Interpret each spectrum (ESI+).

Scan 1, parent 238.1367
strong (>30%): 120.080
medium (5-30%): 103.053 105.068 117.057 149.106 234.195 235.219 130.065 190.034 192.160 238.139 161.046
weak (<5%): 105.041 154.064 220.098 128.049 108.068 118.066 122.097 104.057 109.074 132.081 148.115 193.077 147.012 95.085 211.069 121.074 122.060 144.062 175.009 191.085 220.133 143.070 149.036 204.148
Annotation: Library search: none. Ranked ion formulas (unconfirmed): C12H20N3S+ (73% of fragment height). Elutes at 393 s.

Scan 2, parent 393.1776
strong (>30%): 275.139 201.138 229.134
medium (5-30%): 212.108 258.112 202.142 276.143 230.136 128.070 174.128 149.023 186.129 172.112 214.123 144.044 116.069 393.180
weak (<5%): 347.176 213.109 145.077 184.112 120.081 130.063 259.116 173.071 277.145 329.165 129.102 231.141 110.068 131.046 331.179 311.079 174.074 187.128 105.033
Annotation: Best ion formula, uncertain: C23H25N2O4+. Confidence 0.65. Elutes at 404 s.
Fragment ions: 393.180 C23H25N2O4+ precursor; 347.176 C22H23N2O2+; 258.112 C15H16NO3+; 229.134 C14H17N2O+; 214.123 C14H16NO+; 212.108 C14H14NO+; 201.138 C13H17N2+; 186.129 C13H16N+; 174.128 C12H16N+; 172.112 C12H14N+; 149.023 C8H5O3+; 144.044 C9H6NO+; 128.070 C6H10NO2+; 116.069 C5H10NO2+

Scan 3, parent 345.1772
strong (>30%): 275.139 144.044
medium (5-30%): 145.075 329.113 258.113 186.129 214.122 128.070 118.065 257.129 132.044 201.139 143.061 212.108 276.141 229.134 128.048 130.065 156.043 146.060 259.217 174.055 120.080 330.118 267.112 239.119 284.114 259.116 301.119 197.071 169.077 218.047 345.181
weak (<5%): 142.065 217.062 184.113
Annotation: Reads as calcium adduct ion (CaC15H31NO5+). Confidence 0.56. Elutes at 405 s.

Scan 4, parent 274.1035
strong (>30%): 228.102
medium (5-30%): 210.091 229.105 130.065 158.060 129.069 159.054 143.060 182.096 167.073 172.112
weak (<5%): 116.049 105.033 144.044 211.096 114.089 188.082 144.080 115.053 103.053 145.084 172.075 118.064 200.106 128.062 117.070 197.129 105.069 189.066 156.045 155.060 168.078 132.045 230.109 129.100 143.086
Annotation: Best ion formula, uncertain: C15H16NO4+. Confidence 0.60. Elutes at 405 s.
Fragment ions: 228.102 C14H14NO2+; 210.091 C14H12NO+; 182.096 C13H12N+; 172.112 C12H14N+; 158.060 C10H8NO+; 144.044 C9H6NO+; 130.065 C9H8N+; 129.069 C10H9+; 116.049 C8H6N+; 105.033 C7H5O+

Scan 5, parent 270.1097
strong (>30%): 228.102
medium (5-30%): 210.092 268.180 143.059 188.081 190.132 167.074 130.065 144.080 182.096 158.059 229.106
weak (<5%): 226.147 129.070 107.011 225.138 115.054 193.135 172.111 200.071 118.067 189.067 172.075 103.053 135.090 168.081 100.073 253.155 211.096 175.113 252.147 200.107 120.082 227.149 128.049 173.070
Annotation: Reads as calcium adduct ion (CaC10H23O4Na+). Confidence 0.58. Elutes at 406 s.

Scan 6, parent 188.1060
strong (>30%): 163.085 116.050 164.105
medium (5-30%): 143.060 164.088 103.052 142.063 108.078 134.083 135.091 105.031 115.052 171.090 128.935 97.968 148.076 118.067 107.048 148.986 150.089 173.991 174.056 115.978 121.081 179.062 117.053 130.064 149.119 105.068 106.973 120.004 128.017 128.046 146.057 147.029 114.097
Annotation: Best ion formula, uncertain: C12H14NO+. Much of the strong signal is not assigned to this ion. Elutes at 407 s.

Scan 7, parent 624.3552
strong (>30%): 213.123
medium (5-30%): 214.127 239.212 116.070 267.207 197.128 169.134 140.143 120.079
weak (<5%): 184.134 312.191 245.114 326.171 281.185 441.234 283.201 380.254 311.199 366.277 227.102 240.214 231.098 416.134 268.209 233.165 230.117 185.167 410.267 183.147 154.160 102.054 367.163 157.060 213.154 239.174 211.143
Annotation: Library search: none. No formula scored well. Small ions: 140.143 C9H18N+, 116.070 C5H10NO2+. Elutes at 408 s.

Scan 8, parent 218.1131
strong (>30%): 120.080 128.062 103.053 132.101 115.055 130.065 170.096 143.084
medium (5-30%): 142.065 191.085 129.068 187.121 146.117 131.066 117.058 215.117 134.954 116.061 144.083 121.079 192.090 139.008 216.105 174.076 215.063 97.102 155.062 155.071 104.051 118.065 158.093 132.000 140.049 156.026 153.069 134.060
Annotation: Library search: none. No formula scored well. Elutes at 417 s.

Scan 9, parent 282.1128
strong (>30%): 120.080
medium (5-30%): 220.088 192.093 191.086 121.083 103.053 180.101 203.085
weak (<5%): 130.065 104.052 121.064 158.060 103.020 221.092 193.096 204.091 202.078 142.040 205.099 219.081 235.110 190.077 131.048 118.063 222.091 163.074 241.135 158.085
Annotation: Reads as calcium adduct ion (CaC13H22O4+). Confidence 0.56. Elutes at 418 s.

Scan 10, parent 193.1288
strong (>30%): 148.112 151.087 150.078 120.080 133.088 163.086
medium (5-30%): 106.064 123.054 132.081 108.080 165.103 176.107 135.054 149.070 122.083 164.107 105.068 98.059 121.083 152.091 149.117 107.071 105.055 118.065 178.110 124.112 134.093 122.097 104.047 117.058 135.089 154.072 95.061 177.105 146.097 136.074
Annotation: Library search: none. No formula scored well. Elutes at 420 s.

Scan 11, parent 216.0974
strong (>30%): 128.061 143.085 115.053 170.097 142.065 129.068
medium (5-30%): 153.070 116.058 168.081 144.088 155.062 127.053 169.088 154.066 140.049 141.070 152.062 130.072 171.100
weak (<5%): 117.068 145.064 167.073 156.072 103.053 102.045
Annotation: Ion C13H14NO2+, likely [M+H]+ of C13H13NO2; structure open. Confidence 0.78. Elutes at 422 s.
Fragment ions: 170.097 C12H12N+; 168.081 C12H10N+; 154.066 C11H8N+; 153.070 C12H9+; 143.085 C11H11+; 142.065 C10H8N+; 141.070 C11H9+; 140.049 C10H6N+; 129.068 C10H9+; 127.053 C10H7+; 115.053 C9H7+

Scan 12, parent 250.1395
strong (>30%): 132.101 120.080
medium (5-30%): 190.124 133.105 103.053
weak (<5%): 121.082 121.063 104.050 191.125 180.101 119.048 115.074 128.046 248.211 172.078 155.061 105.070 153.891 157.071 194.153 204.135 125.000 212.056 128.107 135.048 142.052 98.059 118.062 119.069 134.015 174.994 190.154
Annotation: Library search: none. Ranked ion formulas (unconfirmed): C14H20NO3+ (75% of fragment height). Elutes at 426 s.

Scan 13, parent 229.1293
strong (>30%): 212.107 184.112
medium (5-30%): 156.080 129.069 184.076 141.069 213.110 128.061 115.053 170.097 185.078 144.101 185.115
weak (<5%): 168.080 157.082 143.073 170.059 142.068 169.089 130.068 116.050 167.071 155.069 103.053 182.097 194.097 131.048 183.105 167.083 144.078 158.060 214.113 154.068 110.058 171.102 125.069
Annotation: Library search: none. Ranked ion formulas (unconfirmed): C14H17N2O+ (76% of fragment height). Elutes at 427 s.

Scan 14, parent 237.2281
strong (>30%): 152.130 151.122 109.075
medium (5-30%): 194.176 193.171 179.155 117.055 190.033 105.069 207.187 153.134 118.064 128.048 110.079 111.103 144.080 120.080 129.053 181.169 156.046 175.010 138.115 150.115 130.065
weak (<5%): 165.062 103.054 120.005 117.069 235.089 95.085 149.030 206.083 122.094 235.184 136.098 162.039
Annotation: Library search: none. Ranked ion formulas (unconfirmed): C15H29N2+ (74% of fragment height). Elutes at 431 s.

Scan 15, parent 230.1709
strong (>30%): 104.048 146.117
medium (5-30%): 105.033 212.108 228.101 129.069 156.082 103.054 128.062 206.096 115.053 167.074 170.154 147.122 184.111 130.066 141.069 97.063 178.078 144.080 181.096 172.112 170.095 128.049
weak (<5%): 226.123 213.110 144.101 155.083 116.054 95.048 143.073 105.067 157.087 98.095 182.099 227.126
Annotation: Best ion formula, uncertain: C12H24NO3+. This scan alone may not settle the call. Confidence 0.76. Elutes at 435 s.
Fragment ions: 170.154 C10H20NO+; 146.117 C7H16NO2+; 144.101 C7H14NO2+; 115.053 C9H7+; 105.033 C7H5O+; 104.048 C7H6N+; 103.054 C8H7+; 97.063 C6H9O+

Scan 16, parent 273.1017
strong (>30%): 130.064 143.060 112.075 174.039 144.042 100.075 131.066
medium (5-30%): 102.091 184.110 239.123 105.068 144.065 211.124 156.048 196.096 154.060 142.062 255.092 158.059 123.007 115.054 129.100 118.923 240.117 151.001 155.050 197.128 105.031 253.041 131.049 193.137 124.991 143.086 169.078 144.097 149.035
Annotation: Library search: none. No formula scored well. Losses from the precursor: H2O to 255.092, HPO3 to 193.137. Elutes at 456 s.

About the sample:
Organism or sample type: Photorhabdus or Xenorhabdus
MS platform: impact
Preparation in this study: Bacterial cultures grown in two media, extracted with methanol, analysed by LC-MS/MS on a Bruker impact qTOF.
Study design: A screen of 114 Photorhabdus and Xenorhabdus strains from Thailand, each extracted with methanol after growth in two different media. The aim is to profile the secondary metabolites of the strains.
Extract: methanol
Material: bacterial culture extract
Method: Bruker impact qTOF LC-MS/MS
Project: PhotoXeno Thai screen
